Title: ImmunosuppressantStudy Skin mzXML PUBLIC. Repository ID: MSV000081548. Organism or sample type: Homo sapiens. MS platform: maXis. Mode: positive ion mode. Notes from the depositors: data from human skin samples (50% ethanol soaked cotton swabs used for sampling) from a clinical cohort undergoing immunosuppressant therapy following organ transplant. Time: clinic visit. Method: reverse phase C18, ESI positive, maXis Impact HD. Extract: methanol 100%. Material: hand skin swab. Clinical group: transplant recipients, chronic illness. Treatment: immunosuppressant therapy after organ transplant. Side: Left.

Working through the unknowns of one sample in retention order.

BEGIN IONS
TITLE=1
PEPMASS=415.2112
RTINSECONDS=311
119.0859 100 C9H11+
107.0880 36
135.0801 26 C9H11O+
120.0900 23
91.0551 18 C7H7+
117.0695 11 C9H9+
109.1025 9
136.0850 8
119.1551 7
123.0815 7 C8H11O+
227.1268 7 C12H19O4+
118.0534 7
104.0634 7
333.2094 7
187.1114 7 C13H15O+
295.1985 6
233.0868 6
90.9517 6
97.0679 6
161.1324 6 C12H17+
211.1749 5
224.1474 5
60.8859 5
83.0448 5
111.0479 5
203.1834 5
125.0978 5
147.0691 5
315.1931 5
119.1399 5
123.0448 5 C7H7O2+
217.1189 5
310.2814 5
121.1079 5
138.0935 5
254.1593 5
END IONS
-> Ion C24H31O6+, likely [M+H]+ of C24H30O6; structure open. This scan alone may not settle the call. Confidence 0.71.

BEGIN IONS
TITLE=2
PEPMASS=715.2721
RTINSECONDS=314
177.0552 100 C10H9O3+
137.0605 28 C8H9O2+
145.0291 22 C9H5O2+
178.0578 15
203.1094 7
227.1297 7
189.0924 6
247.0602 6 C13H11O5+
117.0363 6
149.0566 5
155.1074 5 C9H15O2+
146.0288 5
133.1011 5
151.0743 5
151.0401 4
205.0565 4
157.0638 4 C11H9O+
129.0543 4
175.0723 4
247.1665 3
395.2211 3
109.0658 3
293.1357 3
165.0857 3
177.0929 3
138.0622 3
81.0337 3
161.0609 3
201.1058 3
233.1605 3
713.4261 3
268.1803 3
385.2161 3
249.1994 3
259.1651 3
271.1055 3
END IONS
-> Ion C40H43O12+, likely [M+H]+ of C40H42O12; structure open. Class: Dibenzylbutane lignans. Confidence 0.83.
Candidates for C40H42O12 [M+H]+, with the chance of each: COc1cc(C=CC(=O)OCC(Cc2ccc(O)c(OC)c2)C(COC(=O)C=Cc2ccc(O)c(OC)c2)Cc2ccc(O)c(OC)c2)ccc1O 0.30 | COc1ccc(C=CC(=O)OCC(Cc2ccc(O)c(OC)c2)C(COC(=O)C=Cc2ccc(O)c(OC)c2)Cc2ccc(O)c(OC)c2)cc1O 0.05 | COc1ccc(CC(COC(=O)C=Cc2ccc(O)c(OC)c2)C(COC(=O)C=Cc2ccc(O)c(OC)c2)Cc2ccc(O)c(OC)c2)cc1O (in silico) 0.03 | not listed 0.62

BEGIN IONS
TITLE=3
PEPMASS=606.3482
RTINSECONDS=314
227.1275 100 C12H19O4+
189.1124 56 C9H17O4+
125.0976 40
213.1122 37 C11H17O4+
383.2068 34 C20H31O7+
401.2183 34 C20H33O8+
153.0935 27
416.2418 27 C21H36O8+•
245.1385 23 C12H21O5+
171.1022 23 C9H15O3+
415.2351 22 C21H35O8+
397.2233 21 C21H33O7+
154.9311 19
228.1327 18
107.0870 16
83.0870 16
359.1478 16
571.3071 14
553.2952 14
99.0431 13 C5H7O2+
161.0945 13
249.1397 13
167.1080 13
175.1000 13 C11H13NO+•
195.1378 13 C12H19O2+
229.1354 13
193.1259 13
246.1397 13 C19H18+•
139.0744 12 C8H11O2+
398.2266 12
190.1166 11
353.2296 11
259.1512 11
365.1963 11
157.0849 11
223.1340 11 C13H19O3+
END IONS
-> Best ion formula, uncertain: C29H52NO12+.

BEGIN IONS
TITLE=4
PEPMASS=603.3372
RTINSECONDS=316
227.1287 100 C12H19O4+
397.2202 63 C21H33O7+
415.2325 44 C21H35O8+
189.1124 40 C9H17O4+
125.0973 38
245.1395 17 C12H21O5+
585.3284 14 C30H49O11+ (H2O lost)
171.1027 13 C9H15O3+
228.1317 13
601.3640 12
398.2255 12
153.0916 12 C9H13O2+
173.1313 11
365.2024 11
383.2065 11 C20H31O7+
416.2357 10
107.0839 9
127.0787 9
213.1118 8 C11H17O4+
135.1167 8 C10H15+
109.1027 8
323.1821 8
401.2145 8
305.1760 7 C18H25O4+
568.3162 7
567.3185 7 C30H47O10+ (2 H2O lost)
190.1154 7
535.2838 7
549.3062 7 C30H45O9+ (3 H2O lost)
111.0799 6 C7H11O+
139.0739 6
191.1057 6 C12H15O2+
387.2473 6
110.0726 6
154.0968 6
191.1497 6
END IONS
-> Best ion formula, uncertain: C30H51O12+.

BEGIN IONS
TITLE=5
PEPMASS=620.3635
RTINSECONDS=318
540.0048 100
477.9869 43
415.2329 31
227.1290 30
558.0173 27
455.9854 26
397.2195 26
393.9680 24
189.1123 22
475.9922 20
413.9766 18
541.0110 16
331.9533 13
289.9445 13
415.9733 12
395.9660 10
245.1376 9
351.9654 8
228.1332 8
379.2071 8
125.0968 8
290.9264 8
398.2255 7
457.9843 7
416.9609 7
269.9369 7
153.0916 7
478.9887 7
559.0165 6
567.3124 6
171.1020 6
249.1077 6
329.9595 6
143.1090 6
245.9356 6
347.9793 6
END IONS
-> Ion formula C30H54NO12+; adduct and structure open. This scan alone may not settle the call. Much of the strong signal is not assigned to this ion.

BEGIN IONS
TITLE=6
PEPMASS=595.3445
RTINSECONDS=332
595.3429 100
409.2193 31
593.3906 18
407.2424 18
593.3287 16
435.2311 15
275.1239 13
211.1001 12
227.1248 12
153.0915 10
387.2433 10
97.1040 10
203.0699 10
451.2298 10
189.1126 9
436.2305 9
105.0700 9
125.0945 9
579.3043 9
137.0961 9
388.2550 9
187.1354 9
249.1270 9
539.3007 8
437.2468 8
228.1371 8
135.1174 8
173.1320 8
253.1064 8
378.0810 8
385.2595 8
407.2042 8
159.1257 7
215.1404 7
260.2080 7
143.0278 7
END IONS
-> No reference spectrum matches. No formula scored well. Low-mass fragments fit 173.1320 C13H17+, 135.1174 C10H15+, 105.0700 C8H9+.

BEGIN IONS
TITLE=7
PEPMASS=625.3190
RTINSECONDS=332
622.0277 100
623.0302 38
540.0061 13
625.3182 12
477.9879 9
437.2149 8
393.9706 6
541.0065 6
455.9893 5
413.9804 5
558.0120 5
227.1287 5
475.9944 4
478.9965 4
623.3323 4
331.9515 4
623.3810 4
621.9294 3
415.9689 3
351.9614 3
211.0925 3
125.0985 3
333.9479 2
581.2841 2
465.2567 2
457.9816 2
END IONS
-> Best ion formula, uncertain: C30H50NaO12+. This scan alone may not settle the call. Much of the strong signal is not assigned to this ion.

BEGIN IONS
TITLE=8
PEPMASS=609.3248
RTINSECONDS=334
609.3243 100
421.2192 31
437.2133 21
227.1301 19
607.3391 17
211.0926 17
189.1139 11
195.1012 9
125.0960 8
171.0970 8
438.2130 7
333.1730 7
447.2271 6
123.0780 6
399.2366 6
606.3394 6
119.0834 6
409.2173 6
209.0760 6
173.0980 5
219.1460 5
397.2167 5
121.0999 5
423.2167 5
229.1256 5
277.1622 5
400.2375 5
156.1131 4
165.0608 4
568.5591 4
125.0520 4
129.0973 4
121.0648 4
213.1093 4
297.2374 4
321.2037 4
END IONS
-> Best ion formula, uncertain: C30H50NaO11+. Another ion of the same compound would help confirm this.

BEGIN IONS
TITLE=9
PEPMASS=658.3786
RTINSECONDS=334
227.1274 100 C12H19O4+
189.1127 29 C9H17O4+
415.2304 28 C21H35O8+
453.2456 28 C24H37O8+
397.2206 27 C21H33O7+
125.0978 21
163.1128 19 C11H15O+
623.3423 18 C33H51O11+ (H2O + NH3 lost)
398.2240 17
228.1297 15
245.1371 15 C12H21O5+
454.2470 13
209.1159 11
181.1203 8
475.2280 8
137.0961 7 C9H13O+
135.0809 7 C9H11O+
111.0820 7
381.2367 7
416.2397 6
246.1187 6
303.1691 6
436.2465 6
471.2494 6
267.1832 6
404.2336 6
135.1187 6
171.0990 6
172.1116 6 C12H14N+
261.2222 5 C18H29O+
407.2934 5
175.0991 5
379.2110 5 C21H31O6+
197.1271 5
278.1494 5
397.1851 5 C20H29O8+
END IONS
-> Ion C33H56NO12+, likely [M+NH4]+ of C33H52O12; structure open. Confidence 0.70.

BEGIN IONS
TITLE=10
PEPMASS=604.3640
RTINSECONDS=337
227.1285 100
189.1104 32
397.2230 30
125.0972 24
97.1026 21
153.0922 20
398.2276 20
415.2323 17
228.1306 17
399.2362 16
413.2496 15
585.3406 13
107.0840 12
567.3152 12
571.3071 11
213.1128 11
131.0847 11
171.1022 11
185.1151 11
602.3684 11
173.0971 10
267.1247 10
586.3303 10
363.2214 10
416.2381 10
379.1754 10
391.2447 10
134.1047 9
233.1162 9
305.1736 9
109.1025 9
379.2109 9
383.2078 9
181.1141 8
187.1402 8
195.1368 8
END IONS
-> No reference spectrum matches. No formula scored well. Low-mass fragments fit 171.1022 C9H15O3+, 125.0972 C8H13O+.

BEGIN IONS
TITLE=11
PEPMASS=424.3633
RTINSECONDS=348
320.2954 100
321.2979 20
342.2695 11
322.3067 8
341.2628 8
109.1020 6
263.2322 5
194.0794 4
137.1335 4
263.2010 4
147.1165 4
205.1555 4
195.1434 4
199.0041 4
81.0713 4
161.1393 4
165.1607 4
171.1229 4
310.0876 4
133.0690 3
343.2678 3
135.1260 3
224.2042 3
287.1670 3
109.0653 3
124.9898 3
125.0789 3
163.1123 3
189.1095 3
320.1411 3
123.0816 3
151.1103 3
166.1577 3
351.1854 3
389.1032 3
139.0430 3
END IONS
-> Best ion formula, uncertain: C25H47N2O3+. What was isolated is the M+1 isotope of that ion. Confidence 0.62.

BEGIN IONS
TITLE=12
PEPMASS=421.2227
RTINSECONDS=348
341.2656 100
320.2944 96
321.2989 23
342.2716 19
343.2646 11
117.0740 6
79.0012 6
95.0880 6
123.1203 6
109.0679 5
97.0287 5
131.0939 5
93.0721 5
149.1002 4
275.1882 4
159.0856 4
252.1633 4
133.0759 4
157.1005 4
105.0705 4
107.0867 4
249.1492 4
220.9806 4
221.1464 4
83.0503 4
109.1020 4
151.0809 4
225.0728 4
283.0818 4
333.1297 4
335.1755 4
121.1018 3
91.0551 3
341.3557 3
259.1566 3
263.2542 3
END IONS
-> Tentatively 2-[2-(2-dodecoxyethoxy)ethoxy]ethyl hydrogen sulfate, CCCCCCCCCCCCOCCOCCOCCOS(=O)(=O)O or a related isomer (C18H38O7S, [M+Na]+). Much of the strong signal is not assigned to this ion.

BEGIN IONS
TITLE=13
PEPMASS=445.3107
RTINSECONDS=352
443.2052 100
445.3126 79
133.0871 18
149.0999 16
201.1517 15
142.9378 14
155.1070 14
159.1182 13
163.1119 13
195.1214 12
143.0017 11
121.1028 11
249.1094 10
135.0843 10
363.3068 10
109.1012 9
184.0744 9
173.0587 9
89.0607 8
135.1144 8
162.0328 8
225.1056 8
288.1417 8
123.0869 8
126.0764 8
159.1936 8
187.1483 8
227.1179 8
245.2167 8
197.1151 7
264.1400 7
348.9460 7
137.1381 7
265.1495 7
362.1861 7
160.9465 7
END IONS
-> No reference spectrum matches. No formula scored well. Low-mass fragments fit 155.1070 C9H15O2+, 109.1012 C8H13+, 89.0607 C4H9O2+.

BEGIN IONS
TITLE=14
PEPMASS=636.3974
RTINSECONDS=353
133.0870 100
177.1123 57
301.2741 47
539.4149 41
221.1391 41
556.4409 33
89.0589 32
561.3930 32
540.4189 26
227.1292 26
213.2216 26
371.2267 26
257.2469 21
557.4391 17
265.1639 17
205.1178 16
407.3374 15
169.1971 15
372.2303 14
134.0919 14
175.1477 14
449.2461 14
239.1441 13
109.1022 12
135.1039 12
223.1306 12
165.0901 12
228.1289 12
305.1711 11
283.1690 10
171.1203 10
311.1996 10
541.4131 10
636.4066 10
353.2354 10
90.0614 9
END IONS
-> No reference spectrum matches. No formula scored well. Mass differences fit SO3 to 556.4409. Low-mass fragments fit 109.1022 C8H13+, 89.0589 C4H9O2+. Often a marker: 89.0589 (polyethylene glycol unit); isomers are possible.

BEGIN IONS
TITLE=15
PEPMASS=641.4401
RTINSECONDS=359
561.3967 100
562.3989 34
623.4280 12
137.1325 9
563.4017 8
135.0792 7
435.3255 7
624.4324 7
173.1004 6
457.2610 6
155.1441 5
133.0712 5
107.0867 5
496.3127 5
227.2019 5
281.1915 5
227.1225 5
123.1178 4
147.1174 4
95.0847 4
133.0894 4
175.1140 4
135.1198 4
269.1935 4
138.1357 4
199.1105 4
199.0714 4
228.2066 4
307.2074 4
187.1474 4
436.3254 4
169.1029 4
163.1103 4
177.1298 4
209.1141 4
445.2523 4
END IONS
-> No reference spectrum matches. No formula scored well. Mass differences fit H2O to 623.4280. Low-mass fragments fit 155.1441 C10H19O+, 137.1325 C10H17+.
